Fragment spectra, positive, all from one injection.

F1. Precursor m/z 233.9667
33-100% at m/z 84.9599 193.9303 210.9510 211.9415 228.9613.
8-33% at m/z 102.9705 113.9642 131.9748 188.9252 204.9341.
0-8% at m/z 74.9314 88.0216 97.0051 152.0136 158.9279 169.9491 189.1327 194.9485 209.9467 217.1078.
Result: Likely inorganic or metal-containing ion. Observed at 8.5 min.

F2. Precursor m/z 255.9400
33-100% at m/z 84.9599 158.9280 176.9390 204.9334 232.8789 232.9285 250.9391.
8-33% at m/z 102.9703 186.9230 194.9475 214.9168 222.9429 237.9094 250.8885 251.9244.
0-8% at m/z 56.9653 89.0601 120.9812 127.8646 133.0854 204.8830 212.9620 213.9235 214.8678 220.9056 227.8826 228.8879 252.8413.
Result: Likely inorganic or metal-containing ion. Observed at 8.5 min.

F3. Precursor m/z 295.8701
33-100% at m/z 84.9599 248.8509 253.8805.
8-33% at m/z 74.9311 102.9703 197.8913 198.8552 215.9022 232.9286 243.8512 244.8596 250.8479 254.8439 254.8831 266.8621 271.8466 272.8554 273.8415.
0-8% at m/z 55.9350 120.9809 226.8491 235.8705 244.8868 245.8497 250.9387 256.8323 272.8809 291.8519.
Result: Likely inorganic or metal-containing ion. Observed at 8.5 min.

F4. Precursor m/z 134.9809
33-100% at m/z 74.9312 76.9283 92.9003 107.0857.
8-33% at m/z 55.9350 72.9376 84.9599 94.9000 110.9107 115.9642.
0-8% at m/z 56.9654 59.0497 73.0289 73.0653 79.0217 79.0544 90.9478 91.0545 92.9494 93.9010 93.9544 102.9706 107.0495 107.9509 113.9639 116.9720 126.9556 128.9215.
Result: Likely inorganic or metal-containing ion. Observed at 8.5 min.

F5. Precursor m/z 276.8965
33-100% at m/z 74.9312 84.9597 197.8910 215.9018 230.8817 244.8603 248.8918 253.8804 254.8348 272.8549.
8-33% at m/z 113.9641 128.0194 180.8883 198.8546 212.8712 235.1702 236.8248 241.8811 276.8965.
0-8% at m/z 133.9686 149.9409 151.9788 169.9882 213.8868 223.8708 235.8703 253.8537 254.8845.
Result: Likely inorganic or metal-containing ion. This scan alone may not settle the call. Observed at 8.5 min.

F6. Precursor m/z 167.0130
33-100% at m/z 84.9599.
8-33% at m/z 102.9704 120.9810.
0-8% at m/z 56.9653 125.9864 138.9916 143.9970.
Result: Likely inorganic or metal-containing ion. Observed at 8.5 min.

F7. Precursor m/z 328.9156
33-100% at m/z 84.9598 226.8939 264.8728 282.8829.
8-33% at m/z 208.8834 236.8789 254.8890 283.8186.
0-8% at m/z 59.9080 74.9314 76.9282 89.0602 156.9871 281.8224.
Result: Likely inorganic or metal-containing ion. Observed at 8.5 min.

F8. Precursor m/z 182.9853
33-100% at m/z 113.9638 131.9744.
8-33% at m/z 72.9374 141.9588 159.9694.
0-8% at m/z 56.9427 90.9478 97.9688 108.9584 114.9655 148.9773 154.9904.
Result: Likely inorganic or metal-containing ion. Observed at 8.6 min.

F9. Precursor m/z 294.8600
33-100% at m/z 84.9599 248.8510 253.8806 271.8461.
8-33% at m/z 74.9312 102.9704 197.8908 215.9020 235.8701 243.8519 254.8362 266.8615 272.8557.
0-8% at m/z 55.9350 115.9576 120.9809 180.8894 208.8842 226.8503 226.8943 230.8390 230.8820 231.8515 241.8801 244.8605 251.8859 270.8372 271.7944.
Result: Likely inorganic or metal-containing ion. Observed at 8.6 min.

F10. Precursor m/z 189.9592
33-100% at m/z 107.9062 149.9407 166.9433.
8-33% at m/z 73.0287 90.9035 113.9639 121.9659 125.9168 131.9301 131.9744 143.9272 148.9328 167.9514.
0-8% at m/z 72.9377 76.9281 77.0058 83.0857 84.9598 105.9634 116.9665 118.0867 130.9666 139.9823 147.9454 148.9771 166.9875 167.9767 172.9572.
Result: Likely inorganic or metal-containing ion. Observed at 8.6 min.

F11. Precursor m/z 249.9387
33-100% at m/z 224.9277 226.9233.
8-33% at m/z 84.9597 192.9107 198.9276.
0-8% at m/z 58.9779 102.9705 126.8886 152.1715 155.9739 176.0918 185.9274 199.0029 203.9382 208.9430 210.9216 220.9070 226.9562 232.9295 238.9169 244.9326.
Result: Likely inorganic or metal-containing ion. Observed at 8.6 min.

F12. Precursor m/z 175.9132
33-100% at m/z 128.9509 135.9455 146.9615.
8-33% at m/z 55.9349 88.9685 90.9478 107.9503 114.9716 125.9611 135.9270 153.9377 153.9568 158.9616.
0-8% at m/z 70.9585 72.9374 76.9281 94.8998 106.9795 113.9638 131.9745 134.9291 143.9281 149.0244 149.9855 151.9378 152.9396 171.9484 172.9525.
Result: Likely inorganic or metal-containing ion. Observed at 8.6 min.

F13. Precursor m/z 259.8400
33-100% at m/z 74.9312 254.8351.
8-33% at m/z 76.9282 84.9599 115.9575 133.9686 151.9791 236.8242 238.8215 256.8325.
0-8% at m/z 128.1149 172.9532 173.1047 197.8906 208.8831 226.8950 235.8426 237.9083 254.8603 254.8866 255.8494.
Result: Likely inorganic or metal-containing ion. Observed at 8.6 min.

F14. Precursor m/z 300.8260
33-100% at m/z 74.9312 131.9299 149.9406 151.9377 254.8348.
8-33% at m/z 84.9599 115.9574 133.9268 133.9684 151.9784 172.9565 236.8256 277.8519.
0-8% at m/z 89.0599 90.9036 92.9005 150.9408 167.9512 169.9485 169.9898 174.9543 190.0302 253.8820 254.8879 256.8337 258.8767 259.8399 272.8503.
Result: Likely inorganic or metal-containing ion. Observed at 8.6 min.

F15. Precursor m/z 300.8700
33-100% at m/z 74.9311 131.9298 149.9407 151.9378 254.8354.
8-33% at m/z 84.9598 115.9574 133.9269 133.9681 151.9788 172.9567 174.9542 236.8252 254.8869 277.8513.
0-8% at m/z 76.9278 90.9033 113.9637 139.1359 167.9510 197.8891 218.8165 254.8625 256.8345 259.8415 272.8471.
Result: Likely inorganic or metal-containing ion. Observed at 8.6 min.

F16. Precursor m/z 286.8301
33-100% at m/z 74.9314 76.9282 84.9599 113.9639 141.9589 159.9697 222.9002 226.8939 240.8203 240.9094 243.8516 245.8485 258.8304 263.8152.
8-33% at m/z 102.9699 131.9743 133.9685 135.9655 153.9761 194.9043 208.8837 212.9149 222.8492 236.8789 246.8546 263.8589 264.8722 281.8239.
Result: Likely inorganic or metal-containing ion. Observed at 8.6 min.

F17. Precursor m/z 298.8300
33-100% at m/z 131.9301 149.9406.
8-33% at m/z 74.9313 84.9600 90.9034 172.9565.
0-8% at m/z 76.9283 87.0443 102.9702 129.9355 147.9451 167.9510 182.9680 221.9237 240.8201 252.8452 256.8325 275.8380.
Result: Likely inorganic or metal-containing ion. Observed at 8.6 min.

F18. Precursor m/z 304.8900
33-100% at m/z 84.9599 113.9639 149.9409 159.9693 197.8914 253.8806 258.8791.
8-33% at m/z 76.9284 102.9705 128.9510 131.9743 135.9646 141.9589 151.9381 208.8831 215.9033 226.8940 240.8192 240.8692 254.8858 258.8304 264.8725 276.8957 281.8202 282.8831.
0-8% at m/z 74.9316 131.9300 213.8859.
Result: Likely inorganic or metal-containing ion. Observed at 8.7 min.

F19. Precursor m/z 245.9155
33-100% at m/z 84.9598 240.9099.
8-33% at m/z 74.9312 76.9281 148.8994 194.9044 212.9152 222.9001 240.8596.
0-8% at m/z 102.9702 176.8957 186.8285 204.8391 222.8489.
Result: Likely inorganic or metal-containing ion. Observed at 8.7 min.

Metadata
Source given for the study: environmental samples
Acquired on: Q Exactive
Preparation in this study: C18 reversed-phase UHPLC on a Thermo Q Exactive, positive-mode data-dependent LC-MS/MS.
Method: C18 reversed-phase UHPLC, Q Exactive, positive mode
Dataset: EMP 500 Metabolomics
Tags: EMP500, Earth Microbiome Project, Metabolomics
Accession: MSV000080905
